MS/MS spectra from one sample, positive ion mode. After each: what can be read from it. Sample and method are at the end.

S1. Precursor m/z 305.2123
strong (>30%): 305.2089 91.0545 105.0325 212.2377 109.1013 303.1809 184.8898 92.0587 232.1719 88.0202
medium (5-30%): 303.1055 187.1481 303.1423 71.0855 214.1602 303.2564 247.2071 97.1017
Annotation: Low-mass fragments fit 109.1013 C8H13+, 97.1017 C7H13+, 91.0545 C7H7+, 71.0855 C5H11+. Often a marker: 91.0545 (benzyl or tropylium); isomers are possible. Eluted at 45.1 min.

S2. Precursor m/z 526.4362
strong (>30%): 89.0594 133.0862 71.0855 [C5H11+]
medium (5-30%): 85.1014 [C6H13+] 239.1460 443.2075 97.1023 113.1327 [C8H17+] 357.1458 73.0641 [C4H9O+] 524.2540 327.2000 221.1385 87.0437 [C4H7O2+] 117.0915 [C6H13O2+] 90.0636 210.1108 227.1989
Annotation: Likely formula C27H56O8 ([M+NH4]+, ion C27H60NO8+). Eluted at 45.1 min.
Ranked candidates for C27H56O8 [M+NH4]+: CCCCCCCCCCCCCOCCOCCOCCOCCOCCOCCOCCO 38% | CCCCCCCCC(CCCC)OCCOCCOCCOCCOCCOCCOCCO 4% | not listed 58%

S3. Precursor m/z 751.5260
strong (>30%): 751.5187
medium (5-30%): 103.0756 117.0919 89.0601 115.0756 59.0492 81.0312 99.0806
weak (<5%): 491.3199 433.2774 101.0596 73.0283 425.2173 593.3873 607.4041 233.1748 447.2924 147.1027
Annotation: Low-mass fragments fit 115.0756 C6H11O2+, 103.0756 C5H11O2+, 101.0596 C5H9O2+, 99.0806 C6H11O+, 89.0601 C4H9O2+, 73.0283 C3H5O2+, 59.0492 C3H7O+. Often a marker: 89.0601 (polyethylene glycol unit); isomers are possible. Eluted at 45.1 min.

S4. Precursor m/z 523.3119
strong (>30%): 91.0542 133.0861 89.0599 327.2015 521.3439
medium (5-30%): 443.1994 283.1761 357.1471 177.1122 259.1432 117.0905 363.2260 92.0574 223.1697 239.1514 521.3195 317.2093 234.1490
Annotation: Low-mass fragments fit 133.0861 C6H13O3+, 91.0542 C7H7+, 89.0599 C4H9O2+. Often a marker: 133.0861 (polyethylene glycol unit), 91.0542 (benzyl or tropylium), 89.0599 (polyethylene glycol unit); isomers are possible. Eluted at 45.3 min.

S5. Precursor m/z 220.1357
strong (>30%): 118.0654 [C8H8N+]
medium (5-30%): 119.0680 91.0542 [C7H7+] 119.0608 106.0646 [C7H8N+]
weak (<5%): 120.0798 164.0721 220.1334 [C13H18NO2+ precursor] 146.0592
Annotation: Likely formula C13H17NO2 ([M+H]+, ion C13H18NO2+). Eluted at 45.3 min.

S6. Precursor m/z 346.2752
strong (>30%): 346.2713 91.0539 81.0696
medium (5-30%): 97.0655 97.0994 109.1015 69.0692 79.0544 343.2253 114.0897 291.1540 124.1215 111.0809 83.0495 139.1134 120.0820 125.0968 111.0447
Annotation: Low-mass fragments fit 125.0968 C8H13O+, 111.0809 C7H11O+, 111.0447 C6H7O2+, 109.1015 C8H13+, 97.0655 C6H9O+, 91.0539 C7H7+, 83.0495 C5H7O+, 81.0696 C6H9+, 79.0544 C6H7+. Often a marker: 91.0539 (benzyl or tropylium); isomers are possible. Eluted at 45.4 min.

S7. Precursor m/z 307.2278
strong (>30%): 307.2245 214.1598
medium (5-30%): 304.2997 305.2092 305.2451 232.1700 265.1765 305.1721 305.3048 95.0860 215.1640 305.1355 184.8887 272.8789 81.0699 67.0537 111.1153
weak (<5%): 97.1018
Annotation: Low-mass fragments fit 97.1018 C7H13+, 95.0860 C7H11+, 81.0699 C6H9+, 67.0537 C5H7+. Eluted at 45.4 min.

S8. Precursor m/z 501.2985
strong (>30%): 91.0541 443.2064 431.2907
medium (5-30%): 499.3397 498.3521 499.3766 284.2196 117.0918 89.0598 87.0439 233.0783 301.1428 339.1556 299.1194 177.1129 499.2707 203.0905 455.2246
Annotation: Low-mass fragments fit 91.0541 C7H7+, 89.0598 C4H9O2+, 87.0439 C4H7O2+. Often a marker: 91.0541 (benzyl or tropylium), 89.0598 (polyethylene glycol unit); isomers are possible. Eluted at 45.4 min.

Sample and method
Mass spectrometer: maXis
Preparation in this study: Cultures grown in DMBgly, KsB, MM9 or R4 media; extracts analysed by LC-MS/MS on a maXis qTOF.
Run type: medium control
Medium: MM9
Study: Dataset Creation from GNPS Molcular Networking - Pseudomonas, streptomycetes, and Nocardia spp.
